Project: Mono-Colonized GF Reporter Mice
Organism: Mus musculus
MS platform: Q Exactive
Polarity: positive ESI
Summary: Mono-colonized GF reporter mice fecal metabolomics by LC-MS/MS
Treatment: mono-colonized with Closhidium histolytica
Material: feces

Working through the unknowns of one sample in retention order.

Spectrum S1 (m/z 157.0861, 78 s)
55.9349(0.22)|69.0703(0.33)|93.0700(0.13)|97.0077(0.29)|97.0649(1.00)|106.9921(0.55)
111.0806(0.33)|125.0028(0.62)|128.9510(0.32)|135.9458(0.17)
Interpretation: Assigned ions: 111.0806 C7H11O+, 97.0649 C6H9O+, 69.0703 C5H9+. C8H13O3+; most likely C8H12O3 as [M+H]+. No structure assigned. Some main peaks are unassigned, so the spectrum may be mixed.

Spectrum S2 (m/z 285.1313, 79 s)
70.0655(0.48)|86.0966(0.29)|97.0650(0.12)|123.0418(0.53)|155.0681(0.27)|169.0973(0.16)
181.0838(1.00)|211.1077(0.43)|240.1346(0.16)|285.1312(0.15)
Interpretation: Low-mass fragments fit 86.0966 C5H12N+, 70.0655 C4H8N+. Often a marker: 86.0966 (leucine or isoleucine immonium), 70.0655 (proline immonium); isomers are possible.

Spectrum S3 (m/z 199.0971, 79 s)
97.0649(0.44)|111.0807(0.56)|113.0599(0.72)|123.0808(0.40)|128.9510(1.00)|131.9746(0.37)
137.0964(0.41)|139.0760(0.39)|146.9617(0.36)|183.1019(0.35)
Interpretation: Main product ions: 113.0599 C6H9O2+, 111.0807 C7H11O+, 97.0649 C6H9O+. Tentative composition C10H15O4+.

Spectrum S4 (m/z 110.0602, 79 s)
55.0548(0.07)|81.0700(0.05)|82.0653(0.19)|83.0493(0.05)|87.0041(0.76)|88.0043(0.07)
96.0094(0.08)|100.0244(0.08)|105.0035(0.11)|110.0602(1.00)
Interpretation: Tentative composition C6H8NO+. A better scan would help confirm this.

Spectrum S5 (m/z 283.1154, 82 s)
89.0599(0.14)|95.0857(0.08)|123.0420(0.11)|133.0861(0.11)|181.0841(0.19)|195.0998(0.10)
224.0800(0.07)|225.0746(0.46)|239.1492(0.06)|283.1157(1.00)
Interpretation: Fragments: 225.0746 C9H14NaO5+, 195.0998 C9H16NaO3+, 181.0841 C8H14NaO3+, 133.0861 C6H13O3+, 123.0420 C5H8NaO2+, 89.0599 C4H9O2+. Tentative composition C12H20NaO6+.

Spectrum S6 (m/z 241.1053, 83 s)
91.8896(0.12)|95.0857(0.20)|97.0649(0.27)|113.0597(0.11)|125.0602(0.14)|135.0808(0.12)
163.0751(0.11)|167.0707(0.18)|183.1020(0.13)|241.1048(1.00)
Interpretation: Low-mass fragments fit 95.0857 C7H11+.

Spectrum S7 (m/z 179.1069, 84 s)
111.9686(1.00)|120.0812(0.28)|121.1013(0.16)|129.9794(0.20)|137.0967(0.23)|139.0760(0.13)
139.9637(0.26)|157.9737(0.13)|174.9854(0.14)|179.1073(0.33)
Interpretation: Low-mass fragments fit 120.0812 C8H10N+. Often a marker: 120.0812 (phenylalanine immonium); isomers are possible.

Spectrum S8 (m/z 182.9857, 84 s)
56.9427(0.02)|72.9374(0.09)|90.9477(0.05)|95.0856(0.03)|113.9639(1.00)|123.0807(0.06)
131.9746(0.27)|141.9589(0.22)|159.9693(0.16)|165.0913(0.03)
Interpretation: Reads as inorganic or metal-containing ion.

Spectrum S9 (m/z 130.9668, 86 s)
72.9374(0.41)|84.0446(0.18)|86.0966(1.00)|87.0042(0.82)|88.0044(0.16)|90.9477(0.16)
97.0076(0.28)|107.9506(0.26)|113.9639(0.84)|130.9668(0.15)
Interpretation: Probably not a sample metabolite as such: iron adduct ion, FeC2H5NO2+. A better scan would help confirm this.

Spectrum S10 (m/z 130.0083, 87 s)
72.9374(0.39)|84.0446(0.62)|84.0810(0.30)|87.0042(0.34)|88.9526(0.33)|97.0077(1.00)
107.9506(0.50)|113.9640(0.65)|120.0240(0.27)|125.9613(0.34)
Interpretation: Unknown.

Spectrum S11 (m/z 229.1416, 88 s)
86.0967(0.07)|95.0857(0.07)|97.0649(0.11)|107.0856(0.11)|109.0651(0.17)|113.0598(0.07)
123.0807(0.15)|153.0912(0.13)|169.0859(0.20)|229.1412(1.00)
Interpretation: Low-mass fragments fit 107.0856 C8H11+, 86.0967 C5H12N+. Often a marker: 86.0967 (leucine or isoleucine immonium); isomers are possible.

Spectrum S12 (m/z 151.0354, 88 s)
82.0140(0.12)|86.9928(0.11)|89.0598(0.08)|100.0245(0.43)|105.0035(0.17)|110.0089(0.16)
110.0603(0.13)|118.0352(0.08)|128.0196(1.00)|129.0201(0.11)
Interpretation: Probably not a sample metabolite as such: magnesium adduct ion, MgC5H7N2O2+.

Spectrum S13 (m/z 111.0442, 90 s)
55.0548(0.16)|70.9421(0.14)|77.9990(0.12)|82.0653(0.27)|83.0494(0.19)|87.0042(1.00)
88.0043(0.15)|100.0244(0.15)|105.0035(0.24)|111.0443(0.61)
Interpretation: Main product ions: 83.0494 C5H7O+, 55.0548 C4H7+. C6H7O2+; most likely C6H6O2 as [M+H]+. No structure assigned.

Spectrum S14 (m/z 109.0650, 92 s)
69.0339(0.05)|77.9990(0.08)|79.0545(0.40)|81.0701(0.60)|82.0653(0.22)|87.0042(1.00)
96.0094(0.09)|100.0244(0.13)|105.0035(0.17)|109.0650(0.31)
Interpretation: The ion is C7H9O+. This ion alone may not settle the call. Some main peaks are unassigned, so the spectrum may be mixed.

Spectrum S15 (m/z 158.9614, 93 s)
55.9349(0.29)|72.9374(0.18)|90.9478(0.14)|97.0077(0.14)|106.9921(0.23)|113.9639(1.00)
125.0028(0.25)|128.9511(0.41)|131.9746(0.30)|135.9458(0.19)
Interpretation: Reads as inorganic or metal-containing ion.

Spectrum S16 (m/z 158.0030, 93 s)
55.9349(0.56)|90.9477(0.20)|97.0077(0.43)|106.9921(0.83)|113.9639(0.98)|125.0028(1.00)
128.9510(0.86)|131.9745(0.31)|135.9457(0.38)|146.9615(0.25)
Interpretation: Probably not a sample metabolite as such: iron adduct ion, FeC5H10O2+.

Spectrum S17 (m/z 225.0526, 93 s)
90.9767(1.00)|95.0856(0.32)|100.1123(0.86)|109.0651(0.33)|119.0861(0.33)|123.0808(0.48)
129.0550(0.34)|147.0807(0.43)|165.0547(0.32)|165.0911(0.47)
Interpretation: Tentative composition C9H14KO4+. This ion alone may not settle the call.

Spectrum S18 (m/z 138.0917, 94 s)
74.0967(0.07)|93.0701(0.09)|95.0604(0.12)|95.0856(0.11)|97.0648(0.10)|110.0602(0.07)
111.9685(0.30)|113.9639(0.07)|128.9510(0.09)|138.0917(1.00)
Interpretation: Tentative composition C8H12NO+. This spectrum alone may not be enough to confirm it.

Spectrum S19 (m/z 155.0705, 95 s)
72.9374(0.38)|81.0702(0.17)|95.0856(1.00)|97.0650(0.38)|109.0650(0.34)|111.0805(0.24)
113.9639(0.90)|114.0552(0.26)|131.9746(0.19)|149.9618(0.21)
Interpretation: Fragment formulas: 111.0805 C7H11O+, 109.0650 C7H9O+, 97.0650 C6H9O+, 81.0702 C6H9+. C8H11O3+; most likely C8H10O3 as [M+H]+. No structure assigned.

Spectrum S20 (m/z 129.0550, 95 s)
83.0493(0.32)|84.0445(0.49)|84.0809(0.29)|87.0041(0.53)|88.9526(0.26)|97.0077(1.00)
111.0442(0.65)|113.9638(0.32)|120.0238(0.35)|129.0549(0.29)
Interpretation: Precursor loses H2O to 111.0442, CH2O2 to 83.0493. Low-mass fragments fit 84.0445 C4H6NO+. Often a marker: 84.0445 (glutamate or glutamine fragment); isomers are possible.

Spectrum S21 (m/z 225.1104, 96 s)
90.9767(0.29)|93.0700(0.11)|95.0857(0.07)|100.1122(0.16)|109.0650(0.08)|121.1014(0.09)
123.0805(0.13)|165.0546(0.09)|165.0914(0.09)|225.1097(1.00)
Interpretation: C10H18NaO4+; most likely C10H18O4 as [M+Na]+. No structure assigned. This ion alone may not settle the call.

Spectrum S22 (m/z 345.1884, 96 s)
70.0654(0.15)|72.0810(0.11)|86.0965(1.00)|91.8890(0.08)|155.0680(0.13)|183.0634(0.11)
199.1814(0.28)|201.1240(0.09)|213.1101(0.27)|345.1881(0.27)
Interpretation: Low-mass fragments fit 86.0965 C5H12N+, 72.0810 C4H10N+, 70.0654 C4H8N+. Often a marker: 86.0965 (leucine or isoleucine immonium), 70.0654 (proline immonium); isomers are possible.

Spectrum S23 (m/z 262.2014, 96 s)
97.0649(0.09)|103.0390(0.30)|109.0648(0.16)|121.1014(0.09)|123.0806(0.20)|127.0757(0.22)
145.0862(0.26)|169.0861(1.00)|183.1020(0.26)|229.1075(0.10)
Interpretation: Candidate ion formulas, none certain: C13H28NO4+ 0.22. Low-mass fragments fit 145.0862 C7H13O3+, 103.0390 C4H7O3+.

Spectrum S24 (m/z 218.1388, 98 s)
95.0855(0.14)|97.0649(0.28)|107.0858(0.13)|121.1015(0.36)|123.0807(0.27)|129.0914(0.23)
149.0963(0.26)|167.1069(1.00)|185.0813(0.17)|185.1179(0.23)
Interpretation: Main product ions: 129.0914 C7H13O2+, 107.0858 C8H11+, 97.0649 C6H9O+, 95.0855 C7H11+. C10H20NO4+; most likely C10H16O4 as [M+NH4]+. No structure assigned.

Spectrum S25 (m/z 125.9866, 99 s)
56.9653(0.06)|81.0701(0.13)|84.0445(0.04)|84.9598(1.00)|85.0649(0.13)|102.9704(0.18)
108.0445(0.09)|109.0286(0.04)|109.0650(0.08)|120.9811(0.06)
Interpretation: Probably not a sample metabolite as such: calcium adduct ion, CaC3H4NO2+.

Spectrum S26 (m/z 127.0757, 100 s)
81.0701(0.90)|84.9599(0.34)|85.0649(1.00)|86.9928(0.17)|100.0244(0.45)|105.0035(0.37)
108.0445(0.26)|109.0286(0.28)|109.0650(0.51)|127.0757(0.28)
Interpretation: Peaks explained: 109.0650 C7H9O+, 85.0649 C5H9O+, 81.0701 C6H9+. C7H11O2+; most likely C7H10O2 as [M+H]+. No structure assigned.

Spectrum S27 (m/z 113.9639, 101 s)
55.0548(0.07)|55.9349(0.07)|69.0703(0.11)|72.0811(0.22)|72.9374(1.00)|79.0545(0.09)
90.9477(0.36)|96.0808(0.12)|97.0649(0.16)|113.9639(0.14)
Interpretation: Probably not a sample metabolite as such: iron adduct ion, FeC2H4NO+.

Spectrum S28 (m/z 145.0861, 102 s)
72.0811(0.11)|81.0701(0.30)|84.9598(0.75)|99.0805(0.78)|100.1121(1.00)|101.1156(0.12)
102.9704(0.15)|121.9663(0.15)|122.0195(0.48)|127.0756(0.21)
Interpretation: Assigned ions: 127.0756 C7H11O2+, 99.0805 C6H11O+, 81.0701 C6H9+. C7H13O3+; most likely C7H12O3 as [M+H]+. No structure assigned. Some main peaks are unassigned, so the spectrum may be mixed.

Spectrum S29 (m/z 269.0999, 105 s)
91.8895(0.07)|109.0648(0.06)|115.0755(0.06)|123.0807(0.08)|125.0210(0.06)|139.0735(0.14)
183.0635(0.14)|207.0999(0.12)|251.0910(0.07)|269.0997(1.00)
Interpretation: Tentative composition C11H18NaO6+. A better scan would help confirm this.

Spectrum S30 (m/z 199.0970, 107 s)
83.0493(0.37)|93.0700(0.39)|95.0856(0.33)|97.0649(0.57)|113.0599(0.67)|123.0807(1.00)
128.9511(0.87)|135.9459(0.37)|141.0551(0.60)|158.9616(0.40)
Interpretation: Peaks explained: 141.0551 C7H9O3+, 113.0599 C6H9O2+, 97.0649 C6H9O+, 93.0700 C7H9+. Tentative composition C10H15O4+.
